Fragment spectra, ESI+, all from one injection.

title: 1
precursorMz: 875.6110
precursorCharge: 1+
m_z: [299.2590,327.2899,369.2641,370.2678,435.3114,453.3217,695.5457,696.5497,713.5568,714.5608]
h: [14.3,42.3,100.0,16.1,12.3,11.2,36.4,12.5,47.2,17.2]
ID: Precursor loses C6H10O5 to 713.5568, C6H12O6 to 695.5457. No confident formula. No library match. Observed at 29.6 min.

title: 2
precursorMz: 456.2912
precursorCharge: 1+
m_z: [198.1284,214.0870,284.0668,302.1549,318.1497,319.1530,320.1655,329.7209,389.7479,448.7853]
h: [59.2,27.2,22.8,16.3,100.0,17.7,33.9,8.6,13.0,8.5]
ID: Tentative formulas, best first: C31H38NO2+ (46% of fragment height). Top candidate: [M+H]+ of C31H37NO2. Under C31H38NO2+: peaks explained: 320.1655 C21H22NO2+, 318.1497 C21H20NO2+, 302.1549 C21H20NO+, 214.0870 C13H12NO2+, 198.1284 C14H16N+. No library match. Observed at 31.8 min.

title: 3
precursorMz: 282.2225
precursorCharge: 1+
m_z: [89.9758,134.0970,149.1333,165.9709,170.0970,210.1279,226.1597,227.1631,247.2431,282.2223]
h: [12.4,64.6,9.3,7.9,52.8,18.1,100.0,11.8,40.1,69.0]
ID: Ion formula probably C20H28N+. The call may need more than this one scan. Estimated probability 0.76. Observed at 30.1 min.
Structure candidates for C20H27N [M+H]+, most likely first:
  0.23 N-phenyl-4-(2,4,4-trimethylpentan-2-yl)aniline, CC(C)(C)CC(C)(C)c1ccc(Nc2ccccc2)cc1
  0.03 DBDPA, CC(C)(C)c1ccc(Nc2ccc(C(C)(C)C)cc2)cc1
  0.74 not listed
Peak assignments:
  134.0970 = C9H12N+ (C11H16 lost)
  149.1333 = C11H17+ (C9H11N lost)
  170.0970 = C12H12N+ (C8H16 lost)
  210.1279 = C15H16N+ (C5H12 lost)
  226.1597 = C16H20N+ (C4H8 lost)
  282.2223 = C20H28N+ (precursor)

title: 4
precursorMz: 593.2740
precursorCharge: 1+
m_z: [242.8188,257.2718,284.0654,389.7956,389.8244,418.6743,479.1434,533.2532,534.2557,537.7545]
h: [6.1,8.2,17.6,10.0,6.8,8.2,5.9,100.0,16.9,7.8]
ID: Ion formula probably C32H42NaO9+. Estimated probability 0.79. Observed at 34.4 min.
Peak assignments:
  284.0654 = C14H13NaO5+•
  533.2532 = C30H38NaO7+ (C2H4O2 lost)

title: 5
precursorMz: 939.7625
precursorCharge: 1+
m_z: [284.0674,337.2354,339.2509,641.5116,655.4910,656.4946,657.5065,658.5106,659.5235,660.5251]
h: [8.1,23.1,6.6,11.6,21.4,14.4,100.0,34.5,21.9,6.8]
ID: Ion formula probably C57H104NaO8+. Observed at 32.1 min.
Peak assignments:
  337.2354 = C18H34NaO4+
  339.2509 = C18H36NaO4+
  641.5116 = C39H70NaO5+
  655.4910 = C39H68NaO6+
  657.5065 = C39H70NaO6+

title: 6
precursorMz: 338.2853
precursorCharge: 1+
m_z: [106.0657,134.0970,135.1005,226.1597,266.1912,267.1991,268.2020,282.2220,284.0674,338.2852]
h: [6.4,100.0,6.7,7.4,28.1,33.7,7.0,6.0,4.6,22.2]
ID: [M+H]+ of C24H35N, probably CC(C)(C)CC(C)(C)c1ccc(Nc2ccc(C(C)(C)C)cc2)cc1. Estimated probability 0.74. Observed at 33.9 min.
Structure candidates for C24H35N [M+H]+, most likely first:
  0.74 CC(C)(C)CC(C)(C)c1ccc(Nc2ccc(C(C)(C)C)cc2)cc1
  0.26 not listed
Peak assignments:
  106.0657 = C7H8N+
  134.0970 = C9H12N+
  226.1597 = C16H20N+ (C8H16 lost)
  266.1912 = C19H24N+ (C5H12 lost)
  267.1991 = C19H25N+•
  282.2220 = C20H28N+ (C4H8 lost)
  338.2852 = C24H36N+ (precursor)

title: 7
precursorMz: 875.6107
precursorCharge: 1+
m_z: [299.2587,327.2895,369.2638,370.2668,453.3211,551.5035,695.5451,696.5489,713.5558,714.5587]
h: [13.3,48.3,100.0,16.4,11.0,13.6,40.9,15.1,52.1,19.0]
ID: Precursor loses C6H10O5 to 713.5558, C6H12O6 to 695.5451, C12H20O10 to 551.5035. No confident formula. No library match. Observed at 28.9 min.

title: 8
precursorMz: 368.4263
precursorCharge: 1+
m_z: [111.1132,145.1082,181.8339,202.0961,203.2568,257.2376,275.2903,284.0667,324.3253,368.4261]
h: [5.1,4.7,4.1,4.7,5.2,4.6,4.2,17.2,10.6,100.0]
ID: Ion formula probably C25H54N+. A better scan would help confirm this. Observed at 30.5 min.

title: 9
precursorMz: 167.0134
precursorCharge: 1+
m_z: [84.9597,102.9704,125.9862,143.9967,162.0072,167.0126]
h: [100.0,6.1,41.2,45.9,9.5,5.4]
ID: Likely inorganic or metal-containing ion. Estimated probability 0.80. Observed at 25.8 min.

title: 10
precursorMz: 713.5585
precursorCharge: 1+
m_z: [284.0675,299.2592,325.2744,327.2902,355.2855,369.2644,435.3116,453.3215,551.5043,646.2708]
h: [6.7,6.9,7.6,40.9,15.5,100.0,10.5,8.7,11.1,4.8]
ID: Precursor loses C6H10O5 to 551.5043. Tentative formulas, best first: C41H77O9+ (76% of fragment height). Top candidate: [M+H]+ of C41H76O9. Under C41H77O9+: assigned ions: 551.5043 C35H67O4+, 453.3215 C26H45O6+, 369.2644 C21H37O5+, 355.2855 C21H39O4+, 327.2902 C20H39O3+, 325.2744 C20H37O3+, 299.2592 C18H35O3+. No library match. Observed at 30.7 min.

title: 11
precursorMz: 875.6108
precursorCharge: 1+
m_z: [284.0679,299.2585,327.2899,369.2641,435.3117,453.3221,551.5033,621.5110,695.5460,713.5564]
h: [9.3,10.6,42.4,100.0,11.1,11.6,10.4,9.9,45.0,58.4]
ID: Precursor loses C6H10O5 to 713.5564, C6H12O6 to 695.5460, C12H20O10 to 551.5033. No confident formula. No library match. Observed at 29.7 min.

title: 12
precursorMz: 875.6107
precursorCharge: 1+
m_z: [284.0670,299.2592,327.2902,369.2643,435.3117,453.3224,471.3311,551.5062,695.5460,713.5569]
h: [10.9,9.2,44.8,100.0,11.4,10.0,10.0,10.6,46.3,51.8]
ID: Precursor loses C6H10O5 to 713.5569, C6H12O6 to 695.5460. No confident formula. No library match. Observed at 30.3 min.

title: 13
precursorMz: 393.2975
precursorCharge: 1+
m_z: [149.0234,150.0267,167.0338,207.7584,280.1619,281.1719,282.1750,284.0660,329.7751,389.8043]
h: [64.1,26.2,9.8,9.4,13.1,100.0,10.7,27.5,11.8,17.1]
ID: No confident formula. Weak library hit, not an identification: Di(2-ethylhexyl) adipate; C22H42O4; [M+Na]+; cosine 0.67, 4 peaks. Observed at 34.3 min.

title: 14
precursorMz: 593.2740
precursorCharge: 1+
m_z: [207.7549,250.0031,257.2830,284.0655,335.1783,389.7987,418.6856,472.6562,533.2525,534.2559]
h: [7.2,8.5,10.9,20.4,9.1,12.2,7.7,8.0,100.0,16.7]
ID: Ion formula probably C32H42NaO9+. Estimated probability 0.83. Observed at 34.5 min.
Peak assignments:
  284.0655 = C14H13NaO5+•
  533.2525 = C30H38NaO7+ (C2H4O2 lost)

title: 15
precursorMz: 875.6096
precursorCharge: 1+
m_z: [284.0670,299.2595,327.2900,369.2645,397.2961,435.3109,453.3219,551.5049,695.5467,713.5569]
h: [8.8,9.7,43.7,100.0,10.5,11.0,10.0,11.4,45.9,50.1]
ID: Precursor loses C6H10O5 to 713.5569, C6H12O6 to 695.5467. No confident formula. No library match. Observed at 30.2 min.

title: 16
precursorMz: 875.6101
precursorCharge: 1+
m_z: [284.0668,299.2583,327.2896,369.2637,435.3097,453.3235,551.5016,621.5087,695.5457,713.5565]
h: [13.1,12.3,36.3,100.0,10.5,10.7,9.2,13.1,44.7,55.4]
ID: Precursor loses C6H10O5 to 713.5565, C6H12O6 to 695.5457. No confident formula. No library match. Observed at 29.1 min.

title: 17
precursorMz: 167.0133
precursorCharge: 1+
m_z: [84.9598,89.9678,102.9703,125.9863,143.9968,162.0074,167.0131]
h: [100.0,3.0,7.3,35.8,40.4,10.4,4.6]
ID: Likely inorganic or metal-containing ion. Estimated probability 0.80. Observed at 25.9 min.

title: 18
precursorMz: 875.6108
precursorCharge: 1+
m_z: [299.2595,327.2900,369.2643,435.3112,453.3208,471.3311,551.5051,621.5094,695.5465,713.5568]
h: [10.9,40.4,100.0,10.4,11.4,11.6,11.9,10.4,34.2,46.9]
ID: Precursor loses C6H10O5 to 713.5568, C6H12O6 to 695.5465, C12H20O10 to 551.5051. No confident formula. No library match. Observed at 30.3 min.

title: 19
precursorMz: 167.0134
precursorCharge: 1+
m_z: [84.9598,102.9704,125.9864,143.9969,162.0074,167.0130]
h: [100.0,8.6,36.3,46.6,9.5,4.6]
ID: Likely inorganic or metal-containing ion. Estimated probability 0.80. Observed at 27.0 min.

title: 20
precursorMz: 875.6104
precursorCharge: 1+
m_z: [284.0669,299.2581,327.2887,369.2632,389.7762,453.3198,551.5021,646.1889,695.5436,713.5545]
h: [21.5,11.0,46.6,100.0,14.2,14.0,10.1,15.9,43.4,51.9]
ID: Precursor loses C6H10O5 to 713.5545, C6H12O6 to 695.5436, C12H20O10 to 551.5021. No confident formula. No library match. Observed at 28.4 min.

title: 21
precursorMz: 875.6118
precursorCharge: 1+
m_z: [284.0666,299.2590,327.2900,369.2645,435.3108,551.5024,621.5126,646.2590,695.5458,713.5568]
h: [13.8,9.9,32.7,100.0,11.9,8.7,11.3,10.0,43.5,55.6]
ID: Precursor loses C6H10O5 to 713.5568, C6H12O6 to 695.5458. No confident formula. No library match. Observed at 30.9 min.

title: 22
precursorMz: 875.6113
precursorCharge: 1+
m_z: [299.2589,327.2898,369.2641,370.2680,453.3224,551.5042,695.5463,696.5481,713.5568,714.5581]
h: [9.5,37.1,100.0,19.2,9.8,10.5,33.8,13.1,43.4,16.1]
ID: Precursor loses C6H10O5 to 713.5568, C6H12O6 to 695.5463, C12H20O10 to 551.5042. No confident formula. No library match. Observed at 29.2 min.

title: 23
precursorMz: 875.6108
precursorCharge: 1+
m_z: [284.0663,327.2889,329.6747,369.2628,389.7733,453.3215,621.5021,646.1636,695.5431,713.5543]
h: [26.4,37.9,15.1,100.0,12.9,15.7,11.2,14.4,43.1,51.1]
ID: Precursor loses C6H10O5 to 713.5543, C6H12O6 to 695.5431. No confident formula. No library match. Observed at 28.4 min.

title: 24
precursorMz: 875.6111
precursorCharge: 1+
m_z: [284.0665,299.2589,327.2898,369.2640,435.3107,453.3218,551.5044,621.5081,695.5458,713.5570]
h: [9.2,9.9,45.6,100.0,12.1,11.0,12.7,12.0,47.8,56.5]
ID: Precursor loses C6H10O5 to 713.5570, C6H12O6 to 695.5458, C12H20O10 to 551.5044. No confident formula. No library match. Observed at 29.7 min.

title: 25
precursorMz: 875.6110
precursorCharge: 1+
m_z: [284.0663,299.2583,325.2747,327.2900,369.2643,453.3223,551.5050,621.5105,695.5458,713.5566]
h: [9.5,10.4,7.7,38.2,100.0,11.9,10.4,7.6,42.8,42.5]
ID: Precursor loses C6H10O5 to 713.5566, C6H12O6 to 695.5458, C12H20O10 to 551.5050. No confident formula. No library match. Observed at 29.6 min.

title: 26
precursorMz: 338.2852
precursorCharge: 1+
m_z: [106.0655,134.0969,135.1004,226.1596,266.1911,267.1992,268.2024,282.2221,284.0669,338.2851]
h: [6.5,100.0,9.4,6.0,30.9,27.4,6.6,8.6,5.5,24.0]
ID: [M+H]+ of C24H35N, probably CC(C)(C)CC(C)(C)c1ccc(Nc2ccc(C(C)(C)C)cc2)cc1. Estimated probability 0.74. Observed at 33.9 min.
Structure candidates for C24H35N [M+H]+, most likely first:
  0.74 CC(C)(C)CC(C)(C)c1ccc(Nc2ccc(C(C)(C)C)cc2)cc1
  0.26 not listed
Peak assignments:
  106.0655 = C7H8N+
  134.0969 = C9H12N+
  226.1596 = C16H20N+ (C8H16 lost)
  266.1911 = C19H24N+ (C5H12 lost)
  267.1992 = C19H25N+•
  282.2221 = C20H28N+ (C4H8 lost)
  338.2851 = C24H36N+ (precursor)

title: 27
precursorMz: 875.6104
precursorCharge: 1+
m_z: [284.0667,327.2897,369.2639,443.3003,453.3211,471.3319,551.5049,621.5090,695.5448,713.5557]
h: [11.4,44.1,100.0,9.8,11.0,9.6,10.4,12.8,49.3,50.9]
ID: Precursor loses C6H10O5 to 713.5557, C6H12O6 to 695.5448, C12H20O10 to 551.5049. No confident formula. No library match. Observed at 29.1 min.

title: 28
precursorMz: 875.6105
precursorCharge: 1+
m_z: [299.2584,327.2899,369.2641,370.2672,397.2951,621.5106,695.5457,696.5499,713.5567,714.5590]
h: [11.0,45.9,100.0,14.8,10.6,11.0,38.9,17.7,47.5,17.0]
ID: Precursor loses C6H10O5 to 713.5567, C6H12O6 to 695.5457. No confident formula. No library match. Observed at 29.3 min.

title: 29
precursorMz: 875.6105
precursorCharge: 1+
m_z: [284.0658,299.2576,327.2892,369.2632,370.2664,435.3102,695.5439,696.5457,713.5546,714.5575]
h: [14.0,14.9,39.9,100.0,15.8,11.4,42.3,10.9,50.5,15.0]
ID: Precursor loses C6H10O5 to 713.5546, C6H12O6 to 695.5439. No confident formula. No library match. Observed at 28.6 min.

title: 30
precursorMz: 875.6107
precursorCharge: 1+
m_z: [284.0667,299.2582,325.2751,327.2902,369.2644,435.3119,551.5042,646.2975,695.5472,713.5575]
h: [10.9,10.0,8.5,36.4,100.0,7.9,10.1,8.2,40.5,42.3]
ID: Precursor loses C6H10O5 to 713.5575, C6H12O6 to 695.5472, C12H20O10 to 551.5042. No confident formula. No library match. Observed at 30.8 min.

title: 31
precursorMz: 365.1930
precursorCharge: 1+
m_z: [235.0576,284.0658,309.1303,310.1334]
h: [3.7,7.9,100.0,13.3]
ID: Ion formula probably C18H30NaO6+. A better scan would help confirm this. Estimated probability 0.80. Observed at 26.6 min.
Peak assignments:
  309.1303 = C14H22NaO6+ (C4H8 lost)

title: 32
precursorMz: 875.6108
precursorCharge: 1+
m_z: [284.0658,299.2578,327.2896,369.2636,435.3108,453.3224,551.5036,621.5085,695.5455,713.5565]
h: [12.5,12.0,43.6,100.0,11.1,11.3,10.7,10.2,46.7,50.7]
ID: Precursor loses C6H10O5 to 713.5565, C6H12O6 to 695.5455, C12H20O10 to 551.5036. No confident formula. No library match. Observed at 29.0 min.

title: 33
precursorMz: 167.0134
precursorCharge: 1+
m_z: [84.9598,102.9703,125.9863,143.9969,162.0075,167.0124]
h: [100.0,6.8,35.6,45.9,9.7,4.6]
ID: Likely inorganic or metal-containing ion. Estimated probability 0.80. Observed at 27.3 min.

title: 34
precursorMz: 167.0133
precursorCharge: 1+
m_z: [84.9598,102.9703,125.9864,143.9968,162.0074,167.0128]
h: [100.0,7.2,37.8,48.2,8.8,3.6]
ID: Likely inorganic or metal-containing ion. Estimated probability 0.80. Observed at 26.0 min.

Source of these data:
Species named by the depositors: Actinobacteria
Study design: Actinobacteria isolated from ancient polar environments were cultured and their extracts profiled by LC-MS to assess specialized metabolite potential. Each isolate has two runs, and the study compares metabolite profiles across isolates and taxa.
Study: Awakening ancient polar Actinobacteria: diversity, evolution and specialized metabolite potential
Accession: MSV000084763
